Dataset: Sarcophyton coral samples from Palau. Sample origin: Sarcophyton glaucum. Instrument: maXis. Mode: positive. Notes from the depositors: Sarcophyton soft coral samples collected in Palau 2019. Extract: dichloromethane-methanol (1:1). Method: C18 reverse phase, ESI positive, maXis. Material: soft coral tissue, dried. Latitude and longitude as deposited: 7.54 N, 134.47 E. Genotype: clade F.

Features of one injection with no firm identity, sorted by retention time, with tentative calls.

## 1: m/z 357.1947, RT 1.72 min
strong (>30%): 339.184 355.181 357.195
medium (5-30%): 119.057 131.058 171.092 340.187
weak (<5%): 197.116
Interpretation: Losses from the precursor: H2O to 339.184. By mass alone: 171.092 C11H11N2+.

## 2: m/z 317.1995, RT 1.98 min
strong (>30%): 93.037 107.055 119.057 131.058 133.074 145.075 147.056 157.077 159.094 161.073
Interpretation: Unknown.

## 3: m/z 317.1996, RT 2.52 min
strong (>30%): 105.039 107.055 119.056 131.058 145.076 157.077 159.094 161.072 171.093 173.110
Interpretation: By mass alone: 145.076 C9H9N2+.

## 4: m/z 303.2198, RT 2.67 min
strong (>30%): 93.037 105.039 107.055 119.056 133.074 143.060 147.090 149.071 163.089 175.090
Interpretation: No confident match or formula.

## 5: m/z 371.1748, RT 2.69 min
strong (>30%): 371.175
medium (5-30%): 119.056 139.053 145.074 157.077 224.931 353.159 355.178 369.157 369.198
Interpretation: No confident match or formula.

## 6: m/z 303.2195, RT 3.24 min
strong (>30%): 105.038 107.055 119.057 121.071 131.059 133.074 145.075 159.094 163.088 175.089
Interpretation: Unknown.

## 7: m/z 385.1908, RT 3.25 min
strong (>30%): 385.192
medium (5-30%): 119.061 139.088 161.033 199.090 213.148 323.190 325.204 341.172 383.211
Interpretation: Tentative composition C25H25N2O2+. This scan alone may not settle the call.

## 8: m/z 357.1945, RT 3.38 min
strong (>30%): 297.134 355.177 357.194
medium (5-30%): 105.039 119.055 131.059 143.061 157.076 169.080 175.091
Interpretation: By mass alone: 157.076 C10H9N2+.

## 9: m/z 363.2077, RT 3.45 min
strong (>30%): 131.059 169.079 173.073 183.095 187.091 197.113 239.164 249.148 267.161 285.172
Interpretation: No confident match or formula.

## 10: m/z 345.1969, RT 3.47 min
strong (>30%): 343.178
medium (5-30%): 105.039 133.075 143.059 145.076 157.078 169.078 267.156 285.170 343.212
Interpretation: By mass alone: 145.076 C9H9N2+.

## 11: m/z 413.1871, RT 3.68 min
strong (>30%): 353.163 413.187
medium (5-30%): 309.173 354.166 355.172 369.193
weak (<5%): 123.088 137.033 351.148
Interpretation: Tentative composition C26H25N2O3+. This scan alone may not settle the call.

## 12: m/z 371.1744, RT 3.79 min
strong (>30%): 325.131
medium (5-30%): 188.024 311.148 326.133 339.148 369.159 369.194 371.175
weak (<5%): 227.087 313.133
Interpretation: Losses from the precursor: CH4O to 339.148, C2H6O to 325.131.

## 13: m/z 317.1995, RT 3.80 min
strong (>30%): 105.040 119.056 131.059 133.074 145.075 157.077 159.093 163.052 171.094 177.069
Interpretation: Unassigned.

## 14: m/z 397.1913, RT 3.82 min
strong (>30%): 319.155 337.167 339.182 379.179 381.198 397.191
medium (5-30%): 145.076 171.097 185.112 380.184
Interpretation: Losses from the precursor: H2O to 379.179. By mass alone: 145.076 C9H9N2+.

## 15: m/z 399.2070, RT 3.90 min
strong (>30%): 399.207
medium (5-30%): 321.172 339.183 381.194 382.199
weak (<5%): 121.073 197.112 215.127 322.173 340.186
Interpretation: Losses from the precursor: H2O to 381.194.

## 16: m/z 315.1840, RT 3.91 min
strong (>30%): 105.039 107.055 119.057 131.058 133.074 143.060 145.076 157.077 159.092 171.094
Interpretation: By mass alone: 159.092 C10H11N2+, 145.076 C9H9N2+. Commonly read as 159.092 (tryptophan immonium), though other structures fit.

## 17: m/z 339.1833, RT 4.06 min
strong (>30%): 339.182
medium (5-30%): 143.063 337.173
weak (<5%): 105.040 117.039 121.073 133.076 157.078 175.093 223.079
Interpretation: Tentative composition C19H23N4O2+. This scan alone may not settle the call.

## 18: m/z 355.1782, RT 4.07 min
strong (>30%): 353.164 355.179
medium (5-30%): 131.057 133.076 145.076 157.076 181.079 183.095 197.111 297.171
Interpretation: By mass alone: 157.076 C10H9N2+, 145.076 C9H9N2+, 133.076 C8H9N2+.

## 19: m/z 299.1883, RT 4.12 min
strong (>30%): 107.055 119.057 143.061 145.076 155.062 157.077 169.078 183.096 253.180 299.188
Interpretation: By mass alone: 143.061 C9H7N2+.

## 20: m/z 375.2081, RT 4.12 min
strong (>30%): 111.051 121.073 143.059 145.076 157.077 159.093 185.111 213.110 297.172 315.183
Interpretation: By mass alone: 145.076 C9H9N2+.

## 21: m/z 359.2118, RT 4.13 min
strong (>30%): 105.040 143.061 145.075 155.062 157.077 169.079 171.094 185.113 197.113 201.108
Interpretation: By mass alone: 145.075 C9H9N2+.

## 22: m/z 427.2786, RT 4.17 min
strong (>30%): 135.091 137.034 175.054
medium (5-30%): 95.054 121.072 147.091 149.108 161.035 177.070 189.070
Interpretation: By mass alone: 147.091 C9H11N2+, 135.091 C8H11N2+.

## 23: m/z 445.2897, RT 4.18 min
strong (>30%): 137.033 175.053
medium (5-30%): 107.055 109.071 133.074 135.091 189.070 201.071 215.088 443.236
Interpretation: No annotation.

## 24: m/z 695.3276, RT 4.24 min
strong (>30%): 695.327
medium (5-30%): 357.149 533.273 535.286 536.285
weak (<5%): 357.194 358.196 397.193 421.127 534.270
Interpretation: Losses from the precursor: C6H10O5 to 533.273.

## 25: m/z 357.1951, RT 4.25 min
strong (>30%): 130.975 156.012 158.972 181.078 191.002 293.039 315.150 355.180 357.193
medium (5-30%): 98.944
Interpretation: Unknown.

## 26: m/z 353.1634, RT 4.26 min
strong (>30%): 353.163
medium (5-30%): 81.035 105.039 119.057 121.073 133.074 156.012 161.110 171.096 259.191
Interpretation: Unknown.

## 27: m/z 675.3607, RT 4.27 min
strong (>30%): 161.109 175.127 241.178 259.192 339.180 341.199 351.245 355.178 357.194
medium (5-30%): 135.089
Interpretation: Unassigned.

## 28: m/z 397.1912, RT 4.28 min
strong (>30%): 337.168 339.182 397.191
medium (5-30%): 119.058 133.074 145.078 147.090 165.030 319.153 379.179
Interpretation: No annotation.

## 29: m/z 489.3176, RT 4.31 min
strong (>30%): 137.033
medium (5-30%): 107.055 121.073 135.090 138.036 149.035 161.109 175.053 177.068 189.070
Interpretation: Unknown.

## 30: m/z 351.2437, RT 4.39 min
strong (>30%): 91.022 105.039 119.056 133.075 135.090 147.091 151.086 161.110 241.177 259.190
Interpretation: Tentative composition C23H31N2O+. Much of the strong signal is not assigned to this ion.
